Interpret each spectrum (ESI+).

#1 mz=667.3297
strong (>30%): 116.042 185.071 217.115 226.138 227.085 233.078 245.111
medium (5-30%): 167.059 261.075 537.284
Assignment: No confident match or formula. Retention time: 185 s.

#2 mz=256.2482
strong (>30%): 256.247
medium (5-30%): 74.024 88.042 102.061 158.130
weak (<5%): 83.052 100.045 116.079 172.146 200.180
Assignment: Not annotated. Retention time: 356 s.

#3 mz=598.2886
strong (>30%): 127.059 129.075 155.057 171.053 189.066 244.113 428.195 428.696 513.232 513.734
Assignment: Unassigned. Retention time: 136 s.

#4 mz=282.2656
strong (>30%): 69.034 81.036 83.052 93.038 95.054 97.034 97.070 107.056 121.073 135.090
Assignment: Small ions: 69.034 C4H5O+. Retention time: 358 s.

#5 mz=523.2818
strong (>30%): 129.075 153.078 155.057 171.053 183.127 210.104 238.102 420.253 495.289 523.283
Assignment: No confident match or formula. Retention time: 137 s.

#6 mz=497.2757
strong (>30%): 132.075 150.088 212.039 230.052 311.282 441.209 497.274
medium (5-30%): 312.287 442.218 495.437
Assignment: Tentative composition C26H34N8NaO+. This scan alone may not settle the call. Retention time: 342 s.

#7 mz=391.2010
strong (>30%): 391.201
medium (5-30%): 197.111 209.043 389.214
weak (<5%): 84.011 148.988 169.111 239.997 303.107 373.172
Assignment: Unassigned. Retention time: 257 s.

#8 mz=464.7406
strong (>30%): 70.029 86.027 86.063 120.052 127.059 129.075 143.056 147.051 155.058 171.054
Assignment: Small ions: 70.029 C3H4NO+. Retention time: 148 s.

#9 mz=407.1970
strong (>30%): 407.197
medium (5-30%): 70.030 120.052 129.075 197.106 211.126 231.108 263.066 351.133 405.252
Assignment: Losses from the precursor: C4H8 to 351.133. Retention time: 248 s.

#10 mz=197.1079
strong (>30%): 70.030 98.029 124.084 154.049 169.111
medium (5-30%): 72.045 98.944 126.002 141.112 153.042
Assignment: No confident match or formula. Retention time: 239 s.

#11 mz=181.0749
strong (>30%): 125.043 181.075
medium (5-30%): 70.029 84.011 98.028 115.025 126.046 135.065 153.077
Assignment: Unknown. Retention time: 140 s.

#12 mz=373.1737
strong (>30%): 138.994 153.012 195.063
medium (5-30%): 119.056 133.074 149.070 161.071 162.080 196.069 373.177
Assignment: Not annotated. Retention time: 337 s.

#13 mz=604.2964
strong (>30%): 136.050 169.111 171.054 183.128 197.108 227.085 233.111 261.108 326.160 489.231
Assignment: Unassigned. Retention time: 156 s.

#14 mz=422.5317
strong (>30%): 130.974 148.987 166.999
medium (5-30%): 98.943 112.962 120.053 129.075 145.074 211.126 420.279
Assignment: Likely inorganic or metal-containing ion. Confidence 0.80. Retention time: 265 s.

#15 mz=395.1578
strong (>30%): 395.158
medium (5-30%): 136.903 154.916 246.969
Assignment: Tentative composition C20H24N2NaO5+. This scan alone may not settle the call. Retention time: 338 s.

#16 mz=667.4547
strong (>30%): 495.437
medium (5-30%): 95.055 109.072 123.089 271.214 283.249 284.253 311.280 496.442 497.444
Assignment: Tentative composition C34H68O10P+. This scan alone may not settle the call. Retention time: 365 s.

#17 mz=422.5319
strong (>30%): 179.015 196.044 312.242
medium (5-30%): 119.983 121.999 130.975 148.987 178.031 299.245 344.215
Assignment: Likely inorganic or metal-containing ion. This scan alone may not settle the call. Confidence 0.77. Retention time: 301 s.

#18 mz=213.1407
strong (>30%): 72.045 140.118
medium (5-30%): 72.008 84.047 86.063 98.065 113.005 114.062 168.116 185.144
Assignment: Not annotated. Retention time: 181 s.

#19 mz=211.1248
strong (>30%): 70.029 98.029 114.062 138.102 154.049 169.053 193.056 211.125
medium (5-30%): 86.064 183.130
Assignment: Losses from the precursor: CO to 183.130. Retention time: 242 s.

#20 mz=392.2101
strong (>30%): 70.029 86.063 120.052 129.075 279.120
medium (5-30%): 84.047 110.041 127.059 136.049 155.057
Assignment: Small ions: 70.029 C3H4NO+. Retention time: 150 s.

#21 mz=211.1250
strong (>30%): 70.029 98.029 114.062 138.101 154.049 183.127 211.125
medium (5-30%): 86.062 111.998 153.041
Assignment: Unknown. Retention time: 274 s.

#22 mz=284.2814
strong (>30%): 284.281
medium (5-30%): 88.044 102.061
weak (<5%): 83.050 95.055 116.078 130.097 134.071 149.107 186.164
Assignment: No annotation. Retention time: 379 s.

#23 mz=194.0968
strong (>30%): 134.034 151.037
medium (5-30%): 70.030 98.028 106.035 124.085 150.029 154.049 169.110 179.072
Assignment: Unassigned. Retention time: 265 s.

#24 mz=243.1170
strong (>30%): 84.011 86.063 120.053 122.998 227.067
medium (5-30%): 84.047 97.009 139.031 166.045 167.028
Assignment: Unassigned. Retention time: 148 s.

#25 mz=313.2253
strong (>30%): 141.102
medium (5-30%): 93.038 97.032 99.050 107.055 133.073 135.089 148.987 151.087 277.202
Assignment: Losses from the precursor: 2 H2O to 277.202. Small ions: 141.102 C7H13N2O+. Retention time: 246 s.

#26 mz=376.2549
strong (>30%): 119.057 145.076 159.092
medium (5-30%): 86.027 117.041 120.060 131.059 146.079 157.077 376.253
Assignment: Small ions: 159.092 C10H11N2+, 157.077 C10H9N2+, 145.076 C9H9N2+. Retention time: 340 s.

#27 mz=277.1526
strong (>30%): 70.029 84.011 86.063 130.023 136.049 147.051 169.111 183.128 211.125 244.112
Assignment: Small ions: 70.029 C3H4NO+. Retention time: 156 s.

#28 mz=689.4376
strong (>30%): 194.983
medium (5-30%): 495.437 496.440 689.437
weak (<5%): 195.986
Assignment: Ion formula C34H67NaO10P+; adduct and structure open. Another ion of the same compound would help confirm this. Retention time: 354 s.

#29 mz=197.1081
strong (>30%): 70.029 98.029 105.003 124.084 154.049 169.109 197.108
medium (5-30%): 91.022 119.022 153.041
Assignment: Unassigned. Retention time: 283 s.

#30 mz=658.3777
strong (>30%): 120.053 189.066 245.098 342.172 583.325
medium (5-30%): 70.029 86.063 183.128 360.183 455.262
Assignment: Small ions: 70.029 C3H4NO+. Retention time: 222 s.

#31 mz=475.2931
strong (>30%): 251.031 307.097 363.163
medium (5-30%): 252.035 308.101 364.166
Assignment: Tentative composition C26H35N8O+. Another ion of the same compound would help confirm this. Much of the strong signal is not assigned to this ion. Retention time: 340 s.

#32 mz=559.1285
strong (>30%): 559.128 [precursor]
medium (5-30%): 223.048 225.024 [C10H10ClN2S+] 263.121 286.998 300.049 301.051 355.058 356.063 357.057
Assignment: Tentative composition C26H25ClN6NaO3S+. This scan alone may not settle the call. Confidence 0.68. Retention time: 373 s.
Structure candidates for C26H25ClN6O3S [M+Na]+, most likely first: N#CCCN(C1CCCC1)S(=O)(=O)c1ccc(Nc2ncc3c(n2)-c2ccc(Cl)cc2NC(=O)C3)cc1 (8%); [C-]#[N+]CCN(C1CCCC1)S(=O)(=O)c1ccc(Nc2ncc3c(n2)-c2ccc(Cl)cc2NC(=O)C3)cc1 (3%); something else (89%)

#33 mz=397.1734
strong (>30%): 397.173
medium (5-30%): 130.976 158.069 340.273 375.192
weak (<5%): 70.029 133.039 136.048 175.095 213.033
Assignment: Tentative composition C20H26N2NaO5+. This scan alone may not settle the call. Retention time: 278 s.

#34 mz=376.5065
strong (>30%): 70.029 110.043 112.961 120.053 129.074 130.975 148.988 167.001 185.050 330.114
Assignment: Likely inorganic or metal-containing ion. This scan alone may not settle the call. Confidence 0.74. Retention time: 245 s.

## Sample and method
Source given for the study: Skin microbe isolates
MS platform: impact HD
Medium: TSB
Extract: SPE HLB, 100% MeOH elution
Material: culture extract of skin isolate
Setting: human skin isolate
Project: Human Skin Microbiome Isolates
